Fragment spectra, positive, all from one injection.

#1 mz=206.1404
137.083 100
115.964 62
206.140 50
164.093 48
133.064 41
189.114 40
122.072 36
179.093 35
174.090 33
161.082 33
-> Best ion formula, uncertain: C10H16N5+. (p = 0.68). It comes off at 7.9 min.
Peak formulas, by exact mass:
122.072 C6H8N3+ (loss of C4H8N2)
133.064 C7H7N3+•
137.083 C6H9N4+ (loss of C4H7N)
161.082 C8H9N4+ (loss of C2H7N)
164.093 C7H10N5+ (loss of C3H6)
174.090 C9H10N4+•
189.114 C10H13N4+ (loss of NH3)
206.140 C10H16N5+ (precursor)

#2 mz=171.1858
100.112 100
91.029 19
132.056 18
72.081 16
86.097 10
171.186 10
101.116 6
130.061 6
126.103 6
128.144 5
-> Likely formula C10H22N2 ([M+H]+, ion C10H23N2+). (p = 0.80). It comes off at 7.9 min.
Peak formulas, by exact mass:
72.081 C4H10N+ (loss of C6H13N)
86.097 C5H12N+ (loss of C5H11N)
100.112 C6H14N+ (loss of C4H9N)
128.144 C8H18N+ (loss of C2H5N)
171.186 C10H23N2+ (precursor)

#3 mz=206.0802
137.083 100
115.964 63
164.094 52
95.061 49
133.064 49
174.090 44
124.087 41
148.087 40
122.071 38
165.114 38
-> Small ions: 148.087 C8H10N3+, 137.083 C6H9N4+, 124.087 C6H10N3+, 95.061 C5H7N2+. It comes off at 8.0 min.

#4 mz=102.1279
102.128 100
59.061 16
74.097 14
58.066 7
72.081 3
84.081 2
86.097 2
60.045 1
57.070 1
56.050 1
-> Ion formula C6H16N+; adduct and structure open. Likely class: Organonitrogen compounds. (p = 1.00). It comes off at 8.1 min.
Peak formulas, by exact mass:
57.070 C4H9+ (loss of C2H7N)
58.066 C3H8N+ (loss of C3H8)
72.081 C4H10N+ (loss of C2H6)
74.097 C4H12N+ (loss of C2H4)
86.097 C5H12N+ (loss of CH4)
102.128 C6H16N+ (precursor)

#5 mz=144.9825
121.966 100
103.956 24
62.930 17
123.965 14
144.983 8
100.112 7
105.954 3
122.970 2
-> Likely inorganic or metal-containing ion. (p = 0.80). It comes off at 8.1 min.

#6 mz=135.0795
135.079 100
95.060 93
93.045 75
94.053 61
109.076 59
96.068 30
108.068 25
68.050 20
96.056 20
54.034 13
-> Precursor loses HCN to 108.068. Small ions: 96.056 C4H6N3+, 95.060 C5H7N2+, 93.045 C5H5N2+, 68.050 C4H6N+. It comes off at 8.1 min.

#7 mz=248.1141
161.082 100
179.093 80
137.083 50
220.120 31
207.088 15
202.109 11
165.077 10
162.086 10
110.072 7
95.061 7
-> Best ion formula, uncertain: C11H14N5O2+. (p = 0.61). It comes off at 8.1 min.
Peak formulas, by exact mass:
95.061 C5H7N2+
110.072 C5H8N3+
137.083 C6H9N4+
161.082 C8H9N4+ (loss of C3H5NO2)
165.077 C7H9N4O+ (loss of C4H5NO)
179.093 C8H11N4O+ (loss of C3H3NO)
202.109 C10H12N5+ (loss of CH2O2)
207.088 C9H11N4O2+ (loss of C2H3N)
220.120 C10H14N5O+ (loss of CO)

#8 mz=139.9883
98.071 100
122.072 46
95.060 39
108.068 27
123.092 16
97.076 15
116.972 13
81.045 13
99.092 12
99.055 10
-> Likely inorganic or metal-containing ion. A better scan would help confirm this. (p = 0.78). It comes off at 8.1 min.

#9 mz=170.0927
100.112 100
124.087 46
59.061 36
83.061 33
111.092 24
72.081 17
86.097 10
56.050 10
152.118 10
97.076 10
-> Likely formula C7H11N3O2 ([M+H]+, ion C7H12N3O2+). (p = 0.79). It comes off at 8.1 min.
Possible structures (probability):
1-Methyl-L-histidine, Cn1cnc(CC(N)C(=O)O)c1 as [M+H]+: 0.06
3-methylhistidine, C[n+]1c[nH]cc1CC(N)C(=O)O as [M+H]+: 0.06
2-(1H-imidazol-5-ylmethylamino)propanoic acid, CC(NCc1cnc[nH]1)C(=O)O as [M+H]+: 0.04
something else: 0.84
Peak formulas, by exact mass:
56.050 C3H6N+
59.061 C2H7N2+
72.081 C4H10N+ (loss of C3H2N2O2)
83.061 C4H7N2+ (loss of C3H5NO2)
86.097 C5H12N+ (loss of C2N2O2)
97.076 C5H9N2+ (loss of C2H3NO2)
111.092 C6H11N2+ (loss of CHNO2)
124.087 C6H10N3+ (loss of CH2O2)

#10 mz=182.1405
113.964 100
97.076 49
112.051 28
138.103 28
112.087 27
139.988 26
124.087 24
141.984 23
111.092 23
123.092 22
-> Ion formula C8H16N5+; adduct and structure open. Another ion of the same compound would help confirm this. (p = 0.97). It comes off at 8.2 min.
Peak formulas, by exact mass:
97.076 C5H9N2+ (loss of C3H7N3)
111.092 C6H11N2+ (loss of C2H5N3)
112.087 C5H10N3+ (loss of C3H6N2)
123.092 C7H11N2+ (loss of CH5N3)
124.087 C6H10N3+ (loss of C2H6N2)
138.103 C7H12N3+ (loss of CH4N2)

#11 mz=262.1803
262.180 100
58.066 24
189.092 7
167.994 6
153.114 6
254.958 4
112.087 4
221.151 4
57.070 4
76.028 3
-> Best ion formula, uncertain: C16H24NO2+. (p = 0.84). It comes off at 8.2 min.
Possible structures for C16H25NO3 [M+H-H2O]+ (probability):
Axomadol, COc1cccc(C2(O)CC(O)CCC2CN(C)C)c1: 0.30
something else: 0.70
Peak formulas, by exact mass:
57.070 C4H9+
58.066 C3H8N+
189.092 C12H13O2+ (loss of C4H11N)
262.180 C16H24NO2+ (precursor)

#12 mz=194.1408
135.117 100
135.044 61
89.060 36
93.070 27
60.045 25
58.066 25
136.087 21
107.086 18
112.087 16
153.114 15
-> Best ion formula, uncertain: C9H16N5+. Another ion of the same compound would help confirm this. It comes off at 8.2 min.

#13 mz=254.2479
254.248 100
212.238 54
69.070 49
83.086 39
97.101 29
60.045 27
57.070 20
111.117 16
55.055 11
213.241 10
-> Likely formula C16H31NO ([M+H]+, ion C16H32NO+). (p = 0.80). It comes off at 8.2 min.
Peak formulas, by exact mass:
55.055 C4H7+
57.070 C4H9+
60.045 C2H6NO+
69.070 C5H9+
83.086 C6H11+
97.101 C7H13+
111.117 C8H15+
212.238 C14H30N+ (loss of C2H2O)
254.248 C16H32NO+ (precursor)

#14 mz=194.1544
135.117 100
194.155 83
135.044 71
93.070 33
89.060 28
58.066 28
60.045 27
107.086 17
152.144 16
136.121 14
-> Likely formula C12H19NO ([M+H]+, ion C12H20NO+). A better scan would help confirm this. (p = 0.83). It comes off at 8.2 min.
Peak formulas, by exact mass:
58.066 C3H8N+
60.045 C2H6NO+
93.070 C7H9+
107.086 C8H11+ (loss of C4H9NO)
135.117 C10H15+ (loss of C2H5NO)
152.144 C10H18N+ (loss of C2H2O)
194.155 C12H20NO+ (precursor)

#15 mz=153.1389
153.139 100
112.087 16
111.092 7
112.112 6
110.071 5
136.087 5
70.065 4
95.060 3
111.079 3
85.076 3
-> Ion formula C9H17N2+; adduct and structure open. It comes off at 8.2 min.

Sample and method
Sample origin: Homo sapiens
Acquired on: Q Exactive
Run details: material: serum
Dataset: U19 T1000 Serum Untargeted Metabolomics
Keywords: metabolomics, serum, untargeted metabolomics
Accession: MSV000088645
